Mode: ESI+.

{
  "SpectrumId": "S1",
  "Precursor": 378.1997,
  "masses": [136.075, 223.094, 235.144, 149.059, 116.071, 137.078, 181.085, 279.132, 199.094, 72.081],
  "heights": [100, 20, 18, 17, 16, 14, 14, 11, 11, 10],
  "annotation": ["C8H10NO+", "", "C13H19N2O2+", "C9H9O2+", "C5H10NO2+", "", "C10H13O3+", "C14H19N2O4+ (C5H9NO lost)", "", "C4H10N+"]
}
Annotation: Tentative composition C19H28N3O5+. The call may need more than this one scan. Confidence 0.54. tR 1.4 min.
Candidates for C19H27N3O5 [M+H]+, with the chance of each: Val-Tyr-Pro, CC(C)C(N)C(=O)NC(Cc1ccc(O)cc1)C(=O)N1CCCC1C(=O)O, p=12%; Tyr-Val-Pro, CC(C)C(NC(=O)C(N)Cc1ccc(O)cc1)C(=O)N1CCCC1C(=O)O, p=9%; not listed, p=79%

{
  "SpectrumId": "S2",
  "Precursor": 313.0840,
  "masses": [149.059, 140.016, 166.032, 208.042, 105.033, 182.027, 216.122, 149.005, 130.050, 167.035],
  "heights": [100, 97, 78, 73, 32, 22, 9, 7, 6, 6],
  "annotation": ["C9H9O2+", "C6H6NOS+", "C8H8NOS+", "C10H10NO2S+", "C7H5O+", "C8H8NO2S+ (*Sc1cc(NC(C)=O)ccc1O)", "", "C8H5OS+", "C5H8NO3+ (*CC(NC(C)=O)C(=O)O)", ""]
}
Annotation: [M+H]+ of C13H16N2O5S, probably Acetaminophen mercapturate, CC(=O)Nc1ccc(O)c(SCC(NC(C)=O)C(=O)O)c1. Likely class: Carboxylic acids and derivatives. Confidence 0.73. tR 1.4 min.
Candidates for C13H16N2O5S [M+H]+, with the chance of each: Acetaminophen mercapturate, CC(=O)Nc1ccc(O)c(SCC(NC(C)=O)C(=O)O)c1, p=73%; not listed, p=27%

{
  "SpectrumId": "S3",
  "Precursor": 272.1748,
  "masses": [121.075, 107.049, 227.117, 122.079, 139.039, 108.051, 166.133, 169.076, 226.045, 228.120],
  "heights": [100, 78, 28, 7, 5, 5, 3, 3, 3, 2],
  "annotation": ["C7H9N2+", "C7H7O+ hydroxybenzyl", "C14H15N2O+ (C2H7N lost)", "", "", "", "", "", "", ""]
}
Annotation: [M+H]+ of C16H21N3O, probably 4-[[2-(dimethylamino)ethyl-pyridin-2-ylamino]methyl]phenol, CN(C)CCN(Cc1ccc(O)cc1)c1ccccn1. Likely class: Benzene and substituted derivatives. Confidence 0.72. tR 1.5 min.
Candidates for C16H21N3O [M+H]+, with the chance of each: 4-[[2-(dimethylamino)ethyl-pyridin-2-ylamino]methyl]phenol, CN(C)CCN(Cc1ccc(O)cc1)c1ccccn1, p=72%; not listed, p=28%

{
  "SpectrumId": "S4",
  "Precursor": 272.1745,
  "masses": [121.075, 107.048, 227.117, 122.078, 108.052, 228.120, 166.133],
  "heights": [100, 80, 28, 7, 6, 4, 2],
  "annotation": ["C7H9N2+", "C7H7O+ hydroxybenzyl", "C14H15N2O+ (C2H7N lost)", "", "", "", ""]
}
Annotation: [M+H]+ of C16H21N3O, probably 4-[[2-(dimethylamino)ethyl-pyridin-2-ylamino]methyl]phenol, CN(C)CCN(Cc1ccc(O)cc1)c1ccccn1. Likely class: Benzene and substituted derivatives. Confidence 0.73. tR 1.5 min.
Candidates for C16H21N3O [M+H]+, with the chance of each: 4-[[2-(dimethylamino)ethyl-pyridin-2-ylamino]methyl]phenol, CN(C)CCN(Cc1ccc(O)cc1)c1ccccn1, p=73%; not listed, p=27%

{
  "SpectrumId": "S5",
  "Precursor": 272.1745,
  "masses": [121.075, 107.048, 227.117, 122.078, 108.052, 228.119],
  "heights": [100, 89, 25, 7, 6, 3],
  "annotation": ["C7H9N2+", "C7H7O+ hydroxybenzyl", "C14H15N2O+ (C2H7N lost)", "", "", ""]
}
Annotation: [M+H]+ of C16H21N3O, probably 4-[[2-(dimethylamino)ethyl-pyridin-2-ylamino]methyl]phenol, CN(C)CCN(Cc1ccc(O)cc1)c1ccccn1. Likely class: Benzene and substituted derivatives. Confidence 0.73. tR 1.6 min.
Candidates for C16H21N3O [M+H]+, with the chance of each: 4-[[2-(dimethylamino)ethyl-pyridin-2-ylamino]methyl]phenol, CN(C)CCN(Cc1ccc(O)cc1)c1ccccn1, p=73%; not listed, p=27%

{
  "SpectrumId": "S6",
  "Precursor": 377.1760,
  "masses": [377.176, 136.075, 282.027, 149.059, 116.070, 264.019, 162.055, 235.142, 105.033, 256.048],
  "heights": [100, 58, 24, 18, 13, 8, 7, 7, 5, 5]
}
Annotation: By mass alone: 116.070 C5H10NO2+. No formula scored well. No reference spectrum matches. tR 1.6 min.

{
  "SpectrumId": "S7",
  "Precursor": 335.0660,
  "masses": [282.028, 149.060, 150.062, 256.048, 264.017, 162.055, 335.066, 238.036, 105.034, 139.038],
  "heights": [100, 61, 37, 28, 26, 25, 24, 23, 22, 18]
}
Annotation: Reads as calcium adduct ion (CaC11H19O9+). Confidence 0.50. tR 1.6 min.

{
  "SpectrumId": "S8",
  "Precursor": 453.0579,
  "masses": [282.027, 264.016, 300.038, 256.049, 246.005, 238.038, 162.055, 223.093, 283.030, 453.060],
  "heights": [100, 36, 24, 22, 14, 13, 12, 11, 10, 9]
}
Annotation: Candidate ion formulas, none certain: C18H17N2O10S+ (score 0.08, explains 100%). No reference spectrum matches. tR 1.6 min.

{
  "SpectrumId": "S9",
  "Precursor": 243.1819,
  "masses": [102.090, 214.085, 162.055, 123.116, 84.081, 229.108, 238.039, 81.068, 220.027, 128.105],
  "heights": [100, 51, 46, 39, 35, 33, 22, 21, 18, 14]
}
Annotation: By mass alone: 84.081 C5H10N+. Commonly read as 84.081 (lysine or pipecolate immonium), though other structures fit. No formula scored well. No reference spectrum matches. tR 1.6 min.

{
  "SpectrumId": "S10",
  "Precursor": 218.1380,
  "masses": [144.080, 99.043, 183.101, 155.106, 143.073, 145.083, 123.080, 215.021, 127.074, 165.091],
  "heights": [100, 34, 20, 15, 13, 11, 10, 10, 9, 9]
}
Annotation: The ion is C10H20NO4+. tR 1.7 min.

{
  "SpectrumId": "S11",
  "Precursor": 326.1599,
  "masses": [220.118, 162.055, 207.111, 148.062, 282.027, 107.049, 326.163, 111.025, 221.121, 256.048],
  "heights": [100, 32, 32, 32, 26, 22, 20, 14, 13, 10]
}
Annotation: Candidate ion formulas, none certain: C16H24NO6+ (score 0.44, explains 55%). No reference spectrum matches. tR 1.7 min.

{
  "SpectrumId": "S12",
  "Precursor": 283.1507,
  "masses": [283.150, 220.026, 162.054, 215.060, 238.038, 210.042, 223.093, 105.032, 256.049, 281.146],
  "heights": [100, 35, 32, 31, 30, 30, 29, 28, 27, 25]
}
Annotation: No formula scored well. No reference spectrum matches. tR 1.7 min.

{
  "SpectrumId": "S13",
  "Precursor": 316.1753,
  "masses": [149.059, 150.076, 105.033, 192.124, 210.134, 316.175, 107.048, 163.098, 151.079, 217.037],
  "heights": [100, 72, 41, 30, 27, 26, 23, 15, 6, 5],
  "annotation": ["C9H9O2+", "C5H12NO4+", "C7H5O+", "C8H18NO4+", "C8H20NO5+", "C15H26NO6+ precursor", "C7H7O+", "C7H15O4+", "", ""]
}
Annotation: The ion is C15H26NO6+. A better scan would help confirm this. Confidence 0.93. tR 1.8 min.

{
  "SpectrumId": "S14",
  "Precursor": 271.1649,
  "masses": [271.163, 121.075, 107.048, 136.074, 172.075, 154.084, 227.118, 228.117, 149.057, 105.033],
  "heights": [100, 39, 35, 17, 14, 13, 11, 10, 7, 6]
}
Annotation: Candidate ion formulas, none certain: C13H23N2O4+ (score 0.88, explains 57%). If right, neutral C13H22N2O4, [M+H]+. If C13H23N2O4+: assigned ions: 172.075 C11H10NO+, 149.057 C4H9N2O4+, 136.074 C8H10NO+, 121.075 C7H9N2+, 107.048 C7H7O+, 105.033 C7H5O+. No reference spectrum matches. tR 1.8 min.

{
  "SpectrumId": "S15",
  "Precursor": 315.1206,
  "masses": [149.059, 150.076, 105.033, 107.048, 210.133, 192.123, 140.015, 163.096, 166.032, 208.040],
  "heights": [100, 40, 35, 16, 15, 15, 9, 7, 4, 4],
  "annotation": ["C9H9O2+", "", "C7H5O+", "C7H7O+", "", "", "", "", "", ""]
}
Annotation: Tentatively Diethylene glycol dibenzoate, O=C(OCCOCCOC(=O)c1ccccc1)c1ccccc1 or a related isomer (C18H18O5, [M+H]+). Confidence 0.64. tR 1.9 min.
Candidates for C18H18O5 [M+H]+, with the chance of each: Diethylene glycol dibenzoate, O=C(OCCOCCOC(=O)c1ccccc1)c1ccccc1, p=45%; not listed, p=55%

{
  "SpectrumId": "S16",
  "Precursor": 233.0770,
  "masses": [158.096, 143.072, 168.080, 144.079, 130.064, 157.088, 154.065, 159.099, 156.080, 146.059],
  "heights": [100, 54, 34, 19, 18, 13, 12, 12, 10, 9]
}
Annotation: Candidate ion formulas, none certain: C12H13N2OS+ (score 0.20, explains 64%). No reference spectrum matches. tR 1.9 min.

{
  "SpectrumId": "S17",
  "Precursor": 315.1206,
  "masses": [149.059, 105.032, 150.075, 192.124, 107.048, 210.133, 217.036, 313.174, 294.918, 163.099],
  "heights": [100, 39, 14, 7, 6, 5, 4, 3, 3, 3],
  "annotation": ["C9H9O2+ (*CCOC(=O)c1ccccc1)", "C7H5O+ benzoyl", "", "", "C7H7O+ (*C(=O)c1ccccc1)", "", "", "", "", ""]
}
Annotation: [M+H]+ of C18H18O5, probably Diethylene glycol dibenzoate, O=C(OCCOCCOC(=O)c1ccccc1)c1ccccc1. A better scan would help confirm this. Confidence 0.86. tR 1.9 min.
Candidates for C18H18O5 [M+H]+, with the chance of each: Diethylene glycol dibenzoate, O=C(OCCOCCOC(=O)c1ccccc1)c1ccccc1, p=86%; not listed, p=14%

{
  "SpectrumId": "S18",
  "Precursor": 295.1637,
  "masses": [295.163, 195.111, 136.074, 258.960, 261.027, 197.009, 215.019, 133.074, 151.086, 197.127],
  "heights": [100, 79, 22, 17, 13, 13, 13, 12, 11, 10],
  "annotation": ["C15H23N2O4+ precursor", "C10H15N2O2+", "C8H10NO+", "", "", "", "", "C8H9N2+", "C8H11N2O+", "C10H17N2O2+ (C5H6O2 lost)"]
}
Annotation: C15H23N2O4+; most likely C15H22N2O4 as [M+H]+. No structure assigned. A better scan would help confirm this. Confidence 0.88. tR 2.0 min.

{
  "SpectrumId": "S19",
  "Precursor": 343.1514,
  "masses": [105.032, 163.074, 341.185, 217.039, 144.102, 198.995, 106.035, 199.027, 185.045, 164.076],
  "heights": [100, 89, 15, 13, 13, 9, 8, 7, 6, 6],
  "annotation": ["C7H5O+", "C10H11O2+", "", "", "", "", "", "", "C8H9O5+", ""]
}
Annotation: Tentatively Di(propylene glycol) dibenzoate, CC(COCC(C)OC(=O)c1ccccc1)OC(=O)c1ccccc1 or a related isomer (C20H22O5, [M+H]+). A better scan would help confirm this. Confidence 0.55. tR 2.0 min.
Candidates for C20H22O5 [M+H]+, with the chance of each: Di(propylene glycol) dibenzoate, CC(COCC(C)OC(=O)c1ccccc1)OC(=O)c1ccccc1, p=29%; 2-(2-benzoyloxypropoxy)propyl benzoate, CC(COC(=O)c1ccccc1)OCC(C)OC(=O)c1ccccc1, p=17%; 3-(3-benzoyloxypropoxy)propyl benzoate, O=C(OCCCOCCCOC(=O)c1ccccc1)c1ccccc1, p=8%; 3-(2-benzoyloxypropoxy)propyl benzoate, CC(COCCCOC(=O)c1ccccc1)OC(=O)c1ccccc1, p=3%; not listed, p=43%

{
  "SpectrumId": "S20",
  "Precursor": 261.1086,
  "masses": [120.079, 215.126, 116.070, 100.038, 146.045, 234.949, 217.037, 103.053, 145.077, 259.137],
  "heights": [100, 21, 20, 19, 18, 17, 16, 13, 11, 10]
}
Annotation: By mass alone: 116.070 C5H10NO2+. Candidate ion formulas, none certain: C10H17N2O6+ (score 0.15, explains 48%). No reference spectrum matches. tR 2.1 min.

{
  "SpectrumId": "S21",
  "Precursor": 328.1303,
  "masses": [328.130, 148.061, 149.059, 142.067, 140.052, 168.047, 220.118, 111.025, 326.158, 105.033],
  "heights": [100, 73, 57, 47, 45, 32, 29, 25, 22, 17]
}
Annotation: Candidate ion formulas, none certain: C14H22N3O4S+ (score 0.09, explains 94%). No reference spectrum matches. tR 2.2 min.

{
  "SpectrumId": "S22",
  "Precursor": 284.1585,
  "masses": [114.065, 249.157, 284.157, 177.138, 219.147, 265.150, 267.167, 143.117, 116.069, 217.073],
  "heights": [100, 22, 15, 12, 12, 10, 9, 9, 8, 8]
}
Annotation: By mass alone: 116.069 C5H10NO2+. No formula scored well. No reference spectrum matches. tR 2.2 min.

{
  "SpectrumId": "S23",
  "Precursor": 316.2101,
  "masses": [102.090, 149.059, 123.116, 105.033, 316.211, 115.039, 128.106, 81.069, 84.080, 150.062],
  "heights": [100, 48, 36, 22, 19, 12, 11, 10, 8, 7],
  "annotation": ["C5H12NO+", "C9H9O2+", "C9H15+", "C7H5O+", "C16H30NO5+ precursor", "C5H7O3+", "C7H14NO+", "C6H9+", "C5H10N+", ""]
}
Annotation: C16H30NO5+; most likely C16H29NO5 as [M+H]+. No structure assigned. Likely class: Fatty Acyls. Confidence 0.89. tR 2.3 min.
Candidates for C16H29NO5 [M+H]+, with the chance of each: COC(=O)CCC(=O)OCCN1C(C)(C)CC(O)CC1(C)C, p=21%; COC(=O)CCC(=O)OC1CC(C)(C)N(CCO)C(C)(C)C1 (in silico), p=6%; not listed, p=73%

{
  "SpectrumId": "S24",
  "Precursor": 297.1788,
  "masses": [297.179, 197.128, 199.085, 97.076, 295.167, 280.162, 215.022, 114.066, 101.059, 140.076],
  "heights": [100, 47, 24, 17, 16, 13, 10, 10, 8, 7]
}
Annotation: Candidate ion formulas, none certain: C15H25N2O4+ (score 0.52, explains 62%). If right, neutral C15H24N2O4, [M+H]+. If C15H25N2O4+: peaks explained: 199.085 C12H11N2O+, 197.128 C10H17N2O2+, 101.059 C5H9O2+, 97.076 C5H9N2+. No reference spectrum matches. tR 2.3 min.

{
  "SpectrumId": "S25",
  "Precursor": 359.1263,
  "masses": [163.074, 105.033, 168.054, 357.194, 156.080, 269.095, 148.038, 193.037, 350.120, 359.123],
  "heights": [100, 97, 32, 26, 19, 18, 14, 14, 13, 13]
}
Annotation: No formula scored well. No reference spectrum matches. tR 2.3 min.

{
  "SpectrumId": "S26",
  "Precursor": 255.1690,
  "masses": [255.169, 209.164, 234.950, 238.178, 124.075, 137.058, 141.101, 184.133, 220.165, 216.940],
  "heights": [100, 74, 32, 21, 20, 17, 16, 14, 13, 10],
  "annotation": ["C13H23N2O3+ precursor", "C12H21N2O+ (CH2O2 lost)", "", "", "C7H10NO+", "C8H9O2+", "C7H13N2O+", "C10H18NO2+ (C3H5NO lost)", "", ""]
}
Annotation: C13H23N2O3+; most likely C13H22N2O3 as [M+H]+. No structure assigned. A better scan would help confirm this. Confidence 0.90. tR 2.4 min.

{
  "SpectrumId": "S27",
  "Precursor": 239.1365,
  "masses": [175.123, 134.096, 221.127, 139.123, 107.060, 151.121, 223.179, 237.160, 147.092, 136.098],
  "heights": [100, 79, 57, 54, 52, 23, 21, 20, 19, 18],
  "annotation": ["C11H15N2+ (CH2O2 + H2O lost)", "C9H12N+", "C12H17N2O2+ (H2O lost)", "C8H15N2+", "C6H7N2+", "C9H15N2+ (C3H4O3 lost)", "", "", "C9H11N2+ (C3H8O3 lost)", ""]
}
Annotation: C12H19N2O3+; most likely C12H18N2O3 as [M+H]+. No structure assigned. A better scan would help confirm this. Confidence 0.79. tR 2.5 min.

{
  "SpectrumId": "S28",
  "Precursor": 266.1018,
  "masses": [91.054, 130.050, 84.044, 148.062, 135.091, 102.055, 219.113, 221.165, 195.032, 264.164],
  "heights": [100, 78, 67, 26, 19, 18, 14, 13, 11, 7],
  "annotation": ["C7H7+", "C5H8NO3+", "C4H6NO+", "C5H10NO4+", "", "C4H8NO2+", "", "", "", ""]
}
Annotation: Tentatively N-Phenylacetylglutamic acid, O=C(O)CCC(NC(=O)Cc1ccccc1)C(=O)O or a related isomer (C13H15NO5, [M+H]+). Likely class: Carboxylic acids and derivatives. A better scan would help confirm this. Confidence 0.68. tR 2.7 min.
Candidates for C13H15NO5 [M+H]+, with the chance of each: N-Phenylacetylglutamic acid, O=C(O)CCC(NC(=O)Cc1ccccc1)C(=O)O, p=42%; not listed, p=58%

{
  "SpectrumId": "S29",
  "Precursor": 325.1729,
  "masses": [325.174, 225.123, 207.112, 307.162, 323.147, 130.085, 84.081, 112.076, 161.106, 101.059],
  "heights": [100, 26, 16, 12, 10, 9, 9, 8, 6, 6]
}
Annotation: Precursor loses H2O to 307.162. By mass alone: 84.081 C5H10N+. Commonly read as 84.081 (lysine or pipecolate immonium), though other structures fit. Candidate ion formulas, none certain: C16H25N2O5+ (score 0.27, explains 86%). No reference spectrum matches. tR 2.7 min.

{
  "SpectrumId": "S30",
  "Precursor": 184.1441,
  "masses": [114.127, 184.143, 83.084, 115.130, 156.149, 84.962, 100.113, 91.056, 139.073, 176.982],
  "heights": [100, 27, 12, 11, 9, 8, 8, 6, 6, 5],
  "annotation": ["C7H16N+ (C2H2N2O lost)", "C9H18N3O+ precursor", "C6H11+", "", "C8H18N3+ (CO lost)", "", "C6H14N+ (C3H4N2O lost)", "", "", ""]
}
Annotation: C9H18N3O+; most likely C9H17N3O as [M+H]+. No structure assigned. Likely class: Carboxylic acids and derivatives. Confidence 0.84. tR 2.7 min.
Candidates for C9H17N3O [M+H]+, with the chance of each: CCCCCC1C(=O)N=C(N)N1C (in silico), p=16%; not listed, p=84%

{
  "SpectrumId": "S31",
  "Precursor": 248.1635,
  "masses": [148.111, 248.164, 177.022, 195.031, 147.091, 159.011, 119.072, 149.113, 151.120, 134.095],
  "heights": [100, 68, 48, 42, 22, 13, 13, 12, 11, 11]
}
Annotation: The ion is C15H22NO2+. A better scan would help confirm this. tR 2.7 min.

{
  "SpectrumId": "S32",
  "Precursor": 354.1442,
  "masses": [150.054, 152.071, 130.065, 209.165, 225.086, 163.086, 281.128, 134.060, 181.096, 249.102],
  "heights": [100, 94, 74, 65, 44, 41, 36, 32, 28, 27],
  "annotation": ["C8H8NO2+", "C8H10NO2+", "C9H8N+", "", "C10H13N2O4+", "C9H11N2O+", "C17H17N2O2+ (C2H3NO2 lost)", "C8H8NO+", "C9H13N2O2+", "C16H13N2O+"]
}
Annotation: C19H20N3O4+; most likely C19H19N3O4 as [M+H]+. No structure assigned. Confidence 0.85. tR 2.8 min.
Candidates for C19H19N3O4 [M+H]+, with the chance of each: Cc1ncc(CO)c(C2NC(C(=O)O)Cc3c2[nH]c2ccccc32)c1O, p=46%; Cc1ncc(CO)c(C=NC(Cc2c[nH]c3ccccc23)C(=O)O)c1O, p=9%; O=C(O)C1=CC(=CC=NC(Cc2c[nH]c3ccccc23)C(=O)O)CCN1, p=3%; not listed, p=42%

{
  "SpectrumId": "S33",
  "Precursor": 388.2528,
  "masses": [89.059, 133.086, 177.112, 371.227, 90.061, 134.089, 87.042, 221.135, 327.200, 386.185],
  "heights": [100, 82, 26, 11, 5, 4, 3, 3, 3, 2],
  "annotation": ["C4H9O2+ (*CCOCCO)", "C6H13O3+ (*CCOCCOCCO)", "C8H17O4+ (*CCOCCOCCOCCO)", "C16H35O9+ (NH3 lost)", "", "", "", "", "", ""]
}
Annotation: [M+NH4]+ of C16H34O9, probably Octaethylene glycol, OCCOCCOCCOCCOCCOCCOCCOCCO. Likely class: Organooxygen compounds. Confidence 0.88. tR 2.8 min.
Candidates for C16H34O9 [M+NH4]+, with the chance of each: Octaethylene glycol, OCCOCCOCCOCCOCCOCCOCCOCCO, p=88%; not listed, p=12%

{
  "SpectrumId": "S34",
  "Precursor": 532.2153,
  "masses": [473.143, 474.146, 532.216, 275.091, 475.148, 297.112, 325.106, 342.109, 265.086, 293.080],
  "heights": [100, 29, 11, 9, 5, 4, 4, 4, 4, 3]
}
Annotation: Precursor loses C3H9N to 473.143. Candidate ion formulas, none certain: C27H34NO10+ (score 0.08, explains 100%). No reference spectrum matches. tR 2.8 min.

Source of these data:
Species: Homo sapiens
Mass spectrometer: impact
Sample metadata: method: C18 reverse phase, positive ESI, Bruker Maxis Impact; material: feces; clinical group: type 1 diabetes; extract: methanol-water (1:1)
Study: SEED Grants - - Fecal
